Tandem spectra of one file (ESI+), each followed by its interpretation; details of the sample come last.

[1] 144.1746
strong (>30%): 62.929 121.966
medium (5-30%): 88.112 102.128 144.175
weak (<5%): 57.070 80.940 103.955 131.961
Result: Tentative composition C9H22N+. Much of the strong signal is not assigned to this ion. tR 536 s.

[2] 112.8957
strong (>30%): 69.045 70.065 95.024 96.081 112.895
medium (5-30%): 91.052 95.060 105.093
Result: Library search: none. No confident formula. tR 536 s.

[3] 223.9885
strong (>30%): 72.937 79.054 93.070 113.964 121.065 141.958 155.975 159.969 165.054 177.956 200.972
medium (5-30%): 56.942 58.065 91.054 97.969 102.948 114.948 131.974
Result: Likely inorganic or metal-containing ion. (p = 0.80). tR 538 s.

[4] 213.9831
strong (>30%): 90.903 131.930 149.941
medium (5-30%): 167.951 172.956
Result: Likely inorganic or metal-containing ion. (p = 0.80). tR 538 s.

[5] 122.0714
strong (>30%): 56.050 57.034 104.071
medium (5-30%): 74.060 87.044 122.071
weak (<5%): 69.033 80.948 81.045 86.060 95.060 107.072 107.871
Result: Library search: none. No confident formula. Small ions: 57.034 C3H5O+. tR 539 s.

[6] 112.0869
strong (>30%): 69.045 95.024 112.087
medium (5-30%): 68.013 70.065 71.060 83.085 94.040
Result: The ion is C5H10N3+. A better scan would help confirm this. tR 539 s.

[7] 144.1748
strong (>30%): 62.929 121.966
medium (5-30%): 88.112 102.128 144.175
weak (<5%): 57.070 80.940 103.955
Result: Tentative composition C9H22N+. Much of the strong signal is not assigned to this ion. tR 540 s.

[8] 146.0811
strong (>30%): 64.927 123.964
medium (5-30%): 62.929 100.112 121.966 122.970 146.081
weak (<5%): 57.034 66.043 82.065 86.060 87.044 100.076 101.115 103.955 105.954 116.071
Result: Tentative composition C6H12NO3+. The call may need more than this one scan. Much of the strong signal is not assigned to this ion. tR 540 s.

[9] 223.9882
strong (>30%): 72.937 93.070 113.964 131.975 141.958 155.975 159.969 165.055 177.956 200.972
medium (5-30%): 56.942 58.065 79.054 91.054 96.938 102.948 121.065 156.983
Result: Likely inorganic or metal-containing ion. (p = 0.80). tR 542 s.

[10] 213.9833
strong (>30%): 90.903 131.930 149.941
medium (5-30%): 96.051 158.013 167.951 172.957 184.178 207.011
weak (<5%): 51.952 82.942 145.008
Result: Likely inorganic or metal-containing ion. (p = 0.80). tR 543 s.

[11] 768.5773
strong (>30%): 91.054 [C7H7+] 133.101 [C10H13+]
medium (5-30%): 57.070 [C4H9+] 69.034 [C4H5O+] 71.086 [C5H11+] 81.070 [C6H9+] 147.080 [C10H11O+] 153.091 [C9H13O2+] 171.101 [C9H15O3+] 372.909 492.086
weak (<5%): 85.920 144.847 159.071 490.730
Result: C47H78NO7+; most likely C47H74O7 as [M+NH4]+. No structure assigned. A better scan would help confirm this. (p = 0.75). tR 543 s.
Structure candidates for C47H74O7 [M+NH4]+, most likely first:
  CCCCCCCCCCCCCCCCCC(=O)OCC(O)C1OC(c2ccc(CCC)cc2)OC2C(CCC)OC(c3ccc(CCC)cc3)OC12 (in silico) 0.06
  CCCCCCCCCCCCCCCCCC(=O)OC(CO)C1OC(c2ccc(CCC)cc2)OC2C(CCC)OC(c3ccc(CCC)cc3)OC12 (in silico) 0.04
  other 0.90

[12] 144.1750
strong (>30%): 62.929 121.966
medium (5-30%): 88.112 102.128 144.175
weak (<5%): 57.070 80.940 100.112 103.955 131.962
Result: Tentative composition C9H22N+. Much of the strong signal is not assigned to this ion. tR 543 s.

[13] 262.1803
strong (>30%): 58.065 [C3H8N+] 262.180 [C16H24NO2+ precursor]
medium (5-30%): 57.070 [C4H9+] 161.097
weak (<5%): 59.921 187.974 196.862 250.831
Result: C16H24NO2+; most likely C16H23NO2 as [M+H]+. No structure assigned. (p = 0.89). tR 543 s.

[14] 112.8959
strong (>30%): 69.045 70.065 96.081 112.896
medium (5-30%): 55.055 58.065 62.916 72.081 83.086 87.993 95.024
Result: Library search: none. No confident formula. tR 544 s.

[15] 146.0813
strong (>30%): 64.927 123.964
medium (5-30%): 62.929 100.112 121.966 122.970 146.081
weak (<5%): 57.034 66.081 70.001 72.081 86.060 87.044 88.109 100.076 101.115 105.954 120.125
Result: Tentative composition C6H12NO3+. The call may need more than this one scan. Much of the strong signal is not assigned to this ion. tR 544 s.

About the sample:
Organism: Mus musculus
Mass spectrometer: Q Exactive
Method: Q Exactive
Material: feces
Strain: C57BL/6J
Dataset: Hyperglycemic Gut Antibiotic Resilience
Keywords: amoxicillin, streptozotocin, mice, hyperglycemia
